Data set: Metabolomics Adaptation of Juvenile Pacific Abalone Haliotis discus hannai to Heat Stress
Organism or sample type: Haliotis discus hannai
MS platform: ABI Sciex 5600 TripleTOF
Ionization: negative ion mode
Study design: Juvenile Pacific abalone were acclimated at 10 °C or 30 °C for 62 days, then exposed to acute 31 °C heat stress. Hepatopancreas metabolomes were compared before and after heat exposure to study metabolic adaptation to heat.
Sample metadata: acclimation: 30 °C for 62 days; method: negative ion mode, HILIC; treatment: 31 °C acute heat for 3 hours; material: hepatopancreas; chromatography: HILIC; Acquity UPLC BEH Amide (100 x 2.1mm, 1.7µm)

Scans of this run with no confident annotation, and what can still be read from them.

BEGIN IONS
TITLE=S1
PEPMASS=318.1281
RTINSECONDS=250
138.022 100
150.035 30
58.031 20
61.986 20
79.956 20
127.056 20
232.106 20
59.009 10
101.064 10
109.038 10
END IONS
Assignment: Fragments with one fitting formula: 127.056 C10H7-, 58.031 C2H4NO-.

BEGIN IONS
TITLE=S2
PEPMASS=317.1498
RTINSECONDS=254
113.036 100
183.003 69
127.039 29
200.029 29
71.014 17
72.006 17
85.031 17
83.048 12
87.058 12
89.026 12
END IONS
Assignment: Fragments with one fitting formula: 113.036 C4H5N2O2-, 87.058 C3H7N2O-, 85.031 C4H5O2-, 71.014 C3H3O2-.

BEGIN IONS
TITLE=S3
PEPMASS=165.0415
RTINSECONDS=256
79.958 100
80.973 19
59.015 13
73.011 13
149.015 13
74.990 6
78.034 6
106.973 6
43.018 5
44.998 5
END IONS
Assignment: Fragments with one fitting formula: 59.015 C2H3O2-, 43.018 C2H3O-.

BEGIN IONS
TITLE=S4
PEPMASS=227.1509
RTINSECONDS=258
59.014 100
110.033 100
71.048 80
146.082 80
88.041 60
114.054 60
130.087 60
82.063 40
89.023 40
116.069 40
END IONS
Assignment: Fragments with one fitting formula: 88.041 C3H6NO2-.

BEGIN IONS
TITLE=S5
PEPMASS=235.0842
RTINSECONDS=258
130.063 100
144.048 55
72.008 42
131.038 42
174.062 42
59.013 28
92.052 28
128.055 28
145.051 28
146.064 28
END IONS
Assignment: Fragments with one fitting formula: 92.052 C6H6N-.

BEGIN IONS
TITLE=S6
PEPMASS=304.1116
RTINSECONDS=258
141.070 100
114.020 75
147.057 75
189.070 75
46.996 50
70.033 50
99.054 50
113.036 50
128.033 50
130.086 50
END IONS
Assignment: No confident match or formula.

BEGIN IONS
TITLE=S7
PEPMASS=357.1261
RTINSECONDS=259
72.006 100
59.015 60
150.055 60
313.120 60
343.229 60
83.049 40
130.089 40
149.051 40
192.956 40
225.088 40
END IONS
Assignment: Mass differences fit C5H8O4 to 225.088. Fragments with one fitting formula: 59.015 C2H3O2-.

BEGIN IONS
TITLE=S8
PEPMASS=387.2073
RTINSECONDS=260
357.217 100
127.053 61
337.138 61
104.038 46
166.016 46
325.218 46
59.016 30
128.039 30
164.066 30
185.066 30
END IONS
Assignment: Fragments with one fitting formula: 59.016 C2H3O2-.

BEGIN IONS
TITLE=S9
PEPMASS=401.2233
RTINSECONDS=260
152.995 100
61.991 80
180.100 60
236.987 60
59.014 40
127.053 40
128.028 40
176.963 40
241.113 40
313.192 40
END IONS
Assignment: Fragments with one fitting formula: 59.014 C2H3O2-.

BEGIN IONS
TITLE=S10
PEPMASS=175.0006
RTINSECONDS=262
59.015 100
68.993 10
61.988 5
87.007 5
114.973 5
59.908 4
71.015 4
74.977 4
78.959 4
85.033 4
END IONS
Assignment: Ranked ion formulas (unconfirmed): C4H3N2O6- (score 0.17, explains 32%).

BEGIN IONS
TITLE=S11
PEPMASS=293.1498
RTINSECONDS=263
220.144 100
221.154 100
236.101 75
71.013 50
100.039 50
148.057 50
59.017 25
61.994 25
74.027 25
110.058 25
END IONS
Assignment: Fragments with one fitting formula: 71.013 C3H3O2-.

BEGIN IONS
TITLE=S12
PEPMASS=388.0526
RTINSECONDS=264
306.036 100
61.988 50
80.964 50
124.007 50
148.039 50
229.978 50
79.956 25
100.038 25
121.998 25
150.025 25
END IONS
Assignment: Not annotated.

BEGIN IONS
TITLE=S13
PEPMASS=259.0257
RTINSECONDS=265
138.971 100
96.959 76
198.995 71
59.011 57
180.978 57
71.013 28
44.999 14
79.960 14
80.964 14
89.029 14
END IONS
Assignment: Fragments with one fitting formula: 71.013 C3H3O2-.

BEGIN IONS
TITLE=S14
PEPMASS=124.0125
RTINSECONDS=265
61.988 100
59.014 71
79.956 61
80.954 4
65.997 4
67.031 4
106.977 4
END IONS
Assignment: Likely inorganic or metal-containing ion.

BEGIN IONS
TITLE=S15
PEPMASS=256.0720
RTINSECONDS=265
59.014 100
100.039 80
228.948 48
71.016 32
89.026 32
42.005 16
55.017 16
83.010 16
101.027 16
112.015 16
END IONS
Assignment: Ion formula probably C7H15ClN3O5-. This ion alone may not settle the call.

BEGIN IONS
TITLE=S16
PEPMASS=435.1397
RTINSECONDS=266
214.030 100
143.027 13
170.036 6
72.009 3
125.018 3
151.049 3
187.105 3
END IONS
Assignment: Ranked ion formulas (unconfirmed): C21H27N2O4S2- (score 0.17, explains 95%).

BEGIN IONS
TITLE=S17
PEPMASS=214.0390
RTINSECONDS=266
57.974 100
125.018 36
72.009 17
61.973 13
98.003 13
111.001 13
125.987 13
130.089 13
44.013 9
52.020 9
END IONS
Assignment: Fragments with one fitting formula: 72.009 C2H2NO2-, 52.020 C3H2N-.

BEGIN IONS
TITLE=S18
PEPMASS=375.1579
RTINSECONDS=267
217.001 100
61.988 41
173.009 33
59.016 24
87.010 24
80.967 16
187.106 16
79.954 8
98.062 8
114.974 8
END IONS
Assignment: Fragments with one fitting formula: 87.010 C3H3O3-, 59.016 C2H3O2-. The spectrum may be mixed.

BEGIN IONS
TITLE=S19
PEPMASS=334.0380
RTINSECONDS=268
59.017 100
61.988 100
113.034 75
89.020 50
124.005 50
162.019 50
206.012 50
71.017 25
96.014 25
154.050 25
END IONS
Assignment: Not annotated.

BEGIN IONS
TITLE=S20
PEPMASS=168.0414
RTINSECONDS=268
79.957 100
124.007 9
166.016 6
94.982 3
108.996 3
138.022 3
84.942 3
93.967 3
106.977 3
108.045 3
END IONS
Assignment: Reads as calcium adduct ion (CaC3H11N3ONa-).

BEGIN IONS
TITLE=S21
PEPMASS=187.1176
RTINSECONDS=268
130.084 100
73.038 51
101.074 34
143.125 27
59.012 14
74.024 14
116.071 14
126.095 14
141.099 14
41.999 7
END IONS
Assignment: Unknown.

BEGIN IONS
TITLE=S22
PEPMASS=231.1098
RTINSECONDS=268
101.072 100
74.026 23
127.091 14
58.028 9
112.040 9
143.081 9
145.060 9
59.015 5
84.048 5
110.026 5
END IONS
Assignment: Ranked ion formulas (unconfirmed): C8H15N4O4- (score 0.11, explains 62%). Fragments with one fitting formula: 101.072 C4H9N2O-, 74.026 C2H4NO2-.

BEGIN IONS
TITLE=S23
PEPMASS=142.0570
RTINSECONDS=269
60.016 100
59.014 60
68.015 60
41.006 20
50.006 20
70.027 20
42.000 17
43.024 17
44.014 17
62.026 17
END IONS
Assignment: Unknown.

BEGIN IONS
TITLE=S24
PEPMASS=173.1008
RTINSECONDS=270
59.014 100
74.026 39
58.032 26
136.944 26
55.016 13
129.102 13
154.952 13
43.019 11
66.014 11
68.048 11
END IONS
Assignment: Fragments with one fitting formula: 43.019 C2H3O-.

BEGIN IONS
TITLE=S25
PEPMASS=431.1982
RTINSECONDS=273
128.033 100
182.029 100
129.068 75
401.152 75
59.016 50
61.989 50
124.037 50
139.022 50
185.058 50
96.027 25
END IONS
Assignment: Fragments with one fitting formula: 59.016 C2H3O2-.

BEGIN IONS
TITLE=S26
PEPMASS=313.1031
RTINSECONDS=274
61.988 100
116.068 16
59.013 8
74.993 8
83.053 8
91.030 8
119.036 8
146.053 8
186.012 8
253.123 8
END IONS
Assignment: Unassigned.

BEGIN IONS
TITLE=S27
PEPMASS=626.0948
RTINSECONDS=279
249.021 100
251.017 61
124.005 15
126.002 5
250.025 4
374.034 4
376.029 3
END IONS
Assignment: Ranked ion formulas (unconfirmed): C29H24NO13S- (score 0.37, explains 100%).

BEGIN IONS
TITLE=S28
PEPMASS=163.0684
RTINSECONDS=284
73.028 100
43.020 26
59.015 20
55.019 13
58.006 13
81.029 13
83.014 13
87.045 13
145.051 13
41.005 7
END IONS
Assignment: Fragments with one fitting formula: 87.045 C4H7O2-.

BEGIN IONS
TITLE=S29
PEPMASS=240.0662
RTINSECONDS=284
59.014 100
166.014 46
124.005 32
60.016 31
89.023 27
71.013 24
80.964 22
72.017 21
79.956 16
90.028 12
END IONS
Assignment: Fragments with one fitting formula: 71.013 C3H3O2-, 59.014 C2H3O2-.

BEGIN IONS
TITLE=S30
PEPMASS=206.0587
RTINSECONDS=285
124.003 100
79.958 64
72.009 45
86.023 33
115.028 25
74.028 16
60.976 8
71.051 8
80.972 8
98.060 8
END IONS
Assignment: Fragments with one fitting formula: 72.009 C2H2NO2-.
